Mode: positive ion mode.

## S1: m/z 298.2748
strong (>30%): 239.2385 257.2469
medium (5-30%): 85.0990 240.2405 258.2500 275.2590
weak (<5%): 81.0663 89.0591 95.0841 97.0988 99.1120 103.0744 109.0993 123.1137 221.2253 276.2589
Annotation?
Best ion formula, uncertain: C18H36NO2+. This scan alone may not settle the call. Estimated probability 0.85. Observed at 10.4 min.
Peaks:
m/z 103.0744 C5H11O2+
m/z 257.2469 C16H33O2+

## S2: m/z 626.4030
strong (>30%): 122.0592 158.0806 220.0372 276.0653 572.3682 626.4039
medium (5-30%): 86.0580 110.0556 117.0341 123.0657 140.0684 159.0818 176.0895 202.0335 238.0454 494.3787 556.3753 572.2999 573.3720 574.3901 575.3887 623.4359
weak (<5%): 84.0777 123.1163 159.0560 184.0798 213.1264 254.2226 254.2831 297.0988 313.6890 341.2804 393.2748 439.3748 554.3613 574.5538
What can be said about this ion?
Losses from the precursor: 3 H2O to 572.3682. By mass alone: 158.0806 C7H12NO3+, 123.1163 C9H15+. Observed at 9.5 min.

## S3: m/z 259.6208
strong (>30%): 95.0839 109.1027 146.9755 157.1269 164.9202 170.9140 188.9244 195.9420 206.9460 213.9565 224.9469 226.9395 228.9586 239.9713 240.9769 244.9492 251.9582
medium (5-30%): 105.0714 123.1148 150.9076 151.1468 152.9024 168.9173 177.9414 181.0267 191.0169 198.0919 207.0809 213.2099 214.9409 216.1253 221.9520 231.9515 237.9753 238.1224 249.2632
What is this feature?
Likely inorganic or metal-containing ion. Estimated probability 0.65. Observed at 8.1 min.

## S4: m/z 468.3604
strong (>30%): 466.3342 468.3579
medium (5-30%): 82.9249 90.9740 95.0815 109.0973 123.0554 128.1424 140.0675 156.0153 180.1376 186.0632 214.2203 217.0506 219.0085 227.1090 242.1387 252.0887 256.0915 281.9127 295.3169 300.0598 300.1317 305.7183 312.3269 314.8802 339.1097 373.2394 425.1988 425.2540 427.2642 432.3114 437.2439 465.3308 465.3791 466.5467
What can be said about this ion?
By mass alone: 128.1424 C8H18N+, 123.0554 C6H7N2O+. Observed at 11.2 min.

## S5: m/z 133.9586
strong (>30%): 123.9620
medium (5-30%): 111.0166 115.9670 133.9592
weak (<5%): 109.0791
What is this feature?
Likely inorganic or metal-containing ion. This scan alone may not settle the call. Estimated probability 0.78. Observed at 12.0 min.

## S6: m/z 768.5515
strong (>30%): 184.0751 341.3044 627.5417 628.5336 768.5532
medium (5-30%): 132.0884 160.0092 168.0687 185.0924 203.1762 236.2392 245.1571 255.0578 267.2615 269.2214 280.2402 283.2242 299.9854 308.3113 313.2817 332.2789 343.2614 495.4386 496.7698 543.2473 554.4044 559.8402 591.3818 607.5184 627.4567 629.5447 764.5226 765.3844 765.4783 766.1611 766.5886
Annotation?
Best ion formula, uncertain: C43H79NO8P+. Likely class: Glycerophospholipids. Estimated probability 0.74. Observed at 11.7 min.
Peaks:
m/z 184.0751 C12H10NO+
m/z 185.0924 C6H18O4P+
m/z 332.2789 C18H38NO4+
m/z 341.3044 C21H41O3+
m/z 343.2614 C23H35O2+
m/z 495.4386 C31H59O4+
m/z 607.5184 C38H72O3P+
m/z 768.5532 precursor

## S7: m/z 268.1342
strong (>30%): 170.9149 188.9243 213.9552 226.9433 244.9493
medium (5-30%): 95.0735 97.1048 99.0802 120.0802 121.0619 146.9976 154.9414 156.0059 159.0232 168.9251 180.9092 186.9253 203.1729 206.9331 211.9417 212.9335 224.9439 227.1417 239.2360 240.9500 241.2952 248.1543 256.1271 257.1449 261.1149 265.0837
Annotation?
By mass alone: 120.0802 C8H10N+, 99.0802 C6H11O+. Observed at 7.8 min.

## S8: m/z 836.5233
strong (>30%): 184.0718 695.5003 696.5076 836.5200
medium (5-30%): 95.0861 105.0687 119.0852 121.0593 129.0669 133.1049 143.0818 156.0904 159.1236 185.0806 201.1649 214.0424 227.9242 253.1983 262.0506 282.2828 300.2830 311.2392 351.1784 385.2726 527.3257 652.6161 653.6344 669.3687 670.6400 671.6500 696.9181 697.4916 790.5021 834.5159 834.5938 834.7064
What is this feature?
Best ion formula, uncertain: C49H75NO8P+. Likely class: Glycerophospholipids. Estimated probability 0.78. Observed at 12.0 min.
Peaks:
m/z 95.0861 C7H11+
m/z 105.0687 C8H9+
m/z 119.0852 C9H11+
m/z 184.0718 C5H15NO4P+
m/z 185.0806 C9H13O4+
m/z 385.2726 C25H37O3+
m/z 527.3257 C32H48O4P+
m/z 695.5003 C47H67O4+
m/z 696.5076 C43H71NO4P+
m/z 697.4916 C43H70O5P+
m/z 836.5200 precursor

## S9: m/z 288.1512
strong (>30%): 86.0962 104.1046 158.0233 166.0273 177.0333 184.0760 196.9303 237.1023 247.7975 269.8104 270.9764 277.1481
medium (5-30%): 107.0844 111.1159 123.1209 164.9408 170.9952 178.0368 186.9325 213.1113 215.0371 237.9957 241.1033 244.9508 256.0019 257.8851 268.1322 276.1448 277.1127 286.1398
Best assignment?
By mass alone: 107.0844 C8H11+, 86.0962 C5H12N+. Observed at 7.9 min.

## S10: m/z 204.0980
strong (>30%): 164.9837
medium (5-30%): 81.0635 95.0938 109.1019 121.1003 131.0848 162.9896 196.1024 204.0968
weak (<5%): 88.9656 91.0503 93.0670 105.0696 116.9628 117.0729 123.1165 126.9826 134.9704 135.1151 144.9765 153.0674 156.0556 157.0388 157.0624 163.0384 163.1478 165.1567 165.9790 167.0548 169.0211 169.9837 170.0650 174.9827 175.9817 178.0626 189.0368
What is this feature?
By mass alone: 131.0848 C10H11+, 121.1003 C9H13+. Observed at 8.6 min.

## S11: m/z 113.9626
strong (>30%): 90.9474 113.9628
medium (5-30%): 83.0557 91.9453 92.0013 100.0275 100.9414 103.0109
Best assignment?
Likely inorganic or metal-containing ion. Estimated probability 0.80. Observed at 7.2 min.

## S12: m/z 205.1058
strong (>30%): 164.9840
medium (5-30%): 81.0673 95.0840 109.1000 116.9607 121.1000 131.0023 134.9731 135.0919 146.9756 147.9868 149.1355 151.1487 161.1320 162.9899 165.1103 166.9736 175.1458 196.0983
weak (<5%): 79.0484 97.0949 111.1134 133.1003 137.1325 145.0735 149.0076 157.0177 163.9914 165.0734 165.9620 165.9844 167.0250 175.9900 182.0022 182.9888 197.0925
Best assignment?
Not annotated. Observed at 9.3 min.

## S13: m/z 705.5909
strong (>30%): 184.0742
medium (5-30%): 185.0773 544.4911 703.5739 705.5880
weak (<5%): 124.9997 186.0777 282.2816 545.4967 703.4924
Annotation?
Ion formula C39H82N2O6P+; adduct and structure open. Likely class: Sphingolipids. Estimated probability 1.00. Observed at 11.0 min.
Peaks:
m/z 124.9997 C2H6O4P+
m/z 184.0742 C12H10NO+
m/z 705.5880 precursor

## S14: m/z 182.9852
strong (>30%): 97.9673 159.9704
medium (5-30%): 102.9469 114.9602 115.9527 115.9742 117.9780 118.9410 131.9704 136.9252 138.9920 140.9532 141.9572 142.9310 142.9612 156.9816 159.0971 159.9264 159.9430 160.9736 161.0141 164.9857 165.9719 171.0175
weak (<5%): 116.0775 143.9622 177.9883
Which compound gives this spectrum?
Likely inorganic or metal-containing ion. Estimated probability 0.65. Observed at 6.2 min.

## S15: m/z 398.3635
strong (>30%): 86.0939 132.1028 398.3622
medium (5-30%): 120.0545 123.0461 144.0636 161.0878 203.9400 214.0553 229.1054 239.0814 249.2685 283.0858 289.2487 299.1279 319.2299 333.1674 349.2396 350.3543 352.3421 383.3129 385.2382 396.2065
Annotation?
Best ion formula, uncertain: C24H48NO3+. Observed at 11.3 min.

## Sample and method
Organism or sample type: Mus musculus
MS platform: maXis
Preparation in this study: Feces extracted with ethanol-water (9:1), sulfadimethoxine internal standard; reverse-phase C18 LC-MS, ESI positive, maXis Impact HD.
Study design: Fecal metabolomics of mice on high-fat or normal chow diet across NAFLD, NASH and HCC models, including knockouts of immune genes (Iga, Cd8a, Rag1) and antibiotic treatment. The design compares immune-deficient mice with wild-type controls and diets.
Antibiotics: none
Time: 6 months
Material: feces
Genotype: Iga knockout
Extract: ethanol-water (9:1)
Health: NASH, obesity, no IgA
Strain: C57Bl/6
Treatment: high-fat diet
Method: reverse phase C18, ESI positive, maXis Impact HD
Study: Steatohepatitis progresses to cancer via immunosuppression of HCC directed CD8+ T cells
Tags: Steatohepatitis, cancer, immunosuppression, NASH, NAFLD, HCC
